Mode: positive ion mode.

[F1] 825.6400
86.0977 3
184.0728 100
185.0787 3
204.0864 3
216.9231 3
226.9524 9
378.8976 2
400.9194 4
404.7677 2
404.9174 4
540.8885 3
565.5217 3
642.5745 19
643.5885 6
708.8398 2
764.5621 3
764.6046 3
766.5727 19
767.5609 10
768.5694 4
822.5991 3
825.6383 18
Tentative composition C45H91N2NaO7P+. A better scan would help confirm this. Retention 388 s.
Peak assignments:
  825.6383 = C45H91N2NaO7P+ precursor
  766.5727 = C42H82NNaO7P+ loss of C3H9N

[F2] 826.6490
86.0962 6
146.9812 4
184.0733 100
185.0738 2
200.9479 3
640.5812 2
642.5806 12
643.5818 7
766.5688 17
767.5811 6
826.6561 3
Tentative composition C45H91N2NaO7P+. The selected precursor is its M+1 isotope peak. Retention 403 s.

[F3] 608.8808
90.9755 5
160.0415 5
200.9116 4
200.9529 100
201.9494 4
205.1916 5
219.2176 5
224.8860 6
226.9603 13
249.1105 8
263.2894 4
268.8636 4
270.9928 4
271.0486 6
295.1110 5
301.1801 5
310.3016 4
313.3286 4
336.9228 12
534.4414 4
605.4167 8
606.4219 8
Likely inorganic or metal-containing ion. A better scan would help confirm this. Retention 406 s.

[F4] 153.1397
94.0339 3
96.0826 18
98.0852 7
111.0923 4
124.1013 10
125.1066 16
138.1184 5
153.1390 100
Tentative composition C9H17N2+. A better scan would help confirm this. Retention 403 s.

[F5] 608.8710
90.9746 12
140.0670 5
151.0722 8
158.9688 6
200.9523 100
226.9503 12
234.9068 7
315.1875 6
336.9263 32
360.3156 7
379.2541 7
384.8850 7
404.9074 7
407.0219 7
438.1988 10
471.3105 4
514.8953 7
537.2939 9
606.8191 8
Likely inorganic or metal-containing ion. Retention 384 s.

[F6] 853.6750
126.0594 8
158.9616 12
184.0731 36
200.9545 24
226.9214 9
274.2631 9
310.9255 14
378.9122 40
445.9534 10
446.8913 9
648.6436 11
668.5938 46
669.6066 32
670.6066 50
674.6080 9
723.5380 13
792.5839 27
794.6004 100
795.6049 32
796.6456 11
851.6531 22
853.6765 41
Tentatively the lipid SM 42:1;O3 (C47H95N2O7P, [M+Na]+). A better scan would help confirm this. Retention 393 s.
Peak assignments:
  853.6765 = C47H95N2NaO7P+ precursor
  794.6004 = C44H86NNaO7P+ loss of C3H9N
  723.5380 = C39H77N2NaO6P+ loss of C8H18O

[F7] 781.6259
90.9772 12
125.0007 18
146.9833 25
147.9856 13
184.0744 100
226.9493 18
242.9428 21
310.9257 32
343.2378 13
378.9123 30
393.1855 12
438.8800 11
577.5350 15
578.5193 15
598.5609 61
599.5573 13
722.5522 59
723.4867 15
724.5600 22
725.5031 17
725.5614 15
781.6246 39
Tentative composition C45H86N2O6P+. A better scan would help confirm this. Retention 398 s.

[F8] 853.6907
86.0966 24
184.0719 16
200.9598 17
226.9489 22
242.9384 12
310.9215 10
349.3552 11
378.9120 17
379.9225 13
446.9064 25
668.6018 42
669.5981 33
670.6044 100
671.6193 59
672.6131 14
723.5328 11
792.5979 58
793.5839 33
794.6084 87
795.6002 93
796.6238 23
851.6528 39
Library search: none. No confident formula. By mass alone: 86.0966 C5H12N+. Retention 398 s.

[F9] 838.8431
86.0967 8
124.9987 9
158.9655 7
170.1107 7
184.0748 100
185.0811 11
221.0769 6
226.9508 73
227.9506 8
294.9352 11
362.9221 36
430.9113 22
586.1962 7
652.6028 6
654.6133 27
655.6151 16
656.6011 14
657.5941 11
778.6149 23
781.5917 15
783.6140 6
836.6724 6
Probably not a sample metabolite as such: salt cluster ion, C12H12O24Na13+. Retention 407 s.

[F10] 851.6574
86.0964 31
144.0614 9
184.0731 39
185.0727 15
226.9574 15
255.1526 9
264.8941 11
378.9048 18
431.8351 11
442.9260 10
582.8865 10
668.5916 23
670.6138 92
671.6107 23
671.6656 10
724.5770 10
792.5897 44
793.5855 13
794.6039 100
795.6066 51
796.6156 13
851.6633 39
Tentatively the lipid SM 42:2;O3 (C47H93N2O7P, [M+Na]+). A better scan would help confirm this. Retention 392 s.
Peak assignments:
  851.6633 = C47H93N2NaO7P+ precursor
  796.6156 = C44H88NNaO7P+ loss of C3H5N
  794.6039 = C44H86NNaO7P+ loss of C3H7N
  793.5855 = C43H83N2NaO7P+ loss of C4H10
  792.5897 = C44H84NNaO7P+ loss of C3H9N
  86.0964 = C5H12N+

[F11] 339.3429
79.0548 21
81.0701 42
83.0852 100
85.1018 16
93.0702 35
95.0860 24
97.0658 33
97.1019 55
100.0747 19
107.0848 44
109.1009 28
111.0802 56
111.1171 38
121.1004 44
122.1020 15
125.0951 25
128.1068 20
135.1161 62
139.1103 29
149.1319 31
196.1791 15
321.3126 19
Tentative composition C22H44NO+. The selected precursor is its M+1 isotope peak. Retention 384 s.

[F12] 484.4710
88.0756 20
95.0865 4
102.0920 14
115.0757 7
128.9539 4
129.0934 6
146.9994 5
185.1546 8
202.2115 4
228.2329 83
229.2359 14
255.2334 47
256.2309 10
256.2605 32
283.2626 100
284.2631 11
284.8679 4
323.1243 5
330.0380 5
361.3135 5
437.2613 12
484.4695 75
Tentative composition C30H62NO3+. Retention 397 s.
Candidates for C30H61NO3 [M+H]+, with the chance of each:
  CCCCCCCCCCCCCCCC(=O)OCCN(CCO)CCCCCCCCCC (in silico), p=10%
  other, p=90%
Peak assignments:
  484.4695 = C30H62NO3+ precursor
  283.2626 = C18H35O2+
  255.2334 = C16H31O2+
  228.2329 = C14H30NO+
  185.1546 = C11H21O2+
  115.0757 = C6H11O2+
  102.0920 = C5H12NO+
  95.0865 = C7H11+
  88.0756 = C4H10NO+

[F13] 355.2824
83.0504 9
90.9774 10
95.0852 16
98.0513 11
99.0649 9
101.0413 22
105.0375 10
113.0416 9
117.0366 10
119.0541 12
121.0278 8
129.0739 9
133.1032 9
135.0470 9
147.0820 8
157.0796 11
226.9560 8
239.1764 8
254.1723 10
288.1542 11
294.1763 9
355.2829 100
Tentative composition C21H39O4+. A better scan would help confirm this. Retention 402 s.

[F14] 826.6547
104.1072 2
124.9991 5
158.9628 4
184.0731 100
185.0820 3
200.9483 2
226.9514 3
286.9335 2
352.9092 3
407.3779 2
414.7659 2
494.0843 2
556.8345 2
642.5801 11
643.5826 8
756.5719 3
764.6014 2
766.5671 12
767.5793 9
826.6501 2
Tentative composition C45H91N2NaO7P+. The selected precursor is its M+1 isotope peak. Retention 383 s.

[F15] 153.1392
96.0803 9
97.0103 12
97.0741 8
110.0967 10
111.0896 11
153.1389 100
Ion formula C9H17N2+; adduct and structure open. Retention 380 s.

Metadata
MS platform: maXis
Sample: method: polar C18 reverse phase, positive ESI, maXis Q-ToF; strain: Prevotella veroralis F0319; run type: medium control; medium: fecal culture medium with bile salts; time: 72 h anaerobic incubation; extract: methanol
Dataset: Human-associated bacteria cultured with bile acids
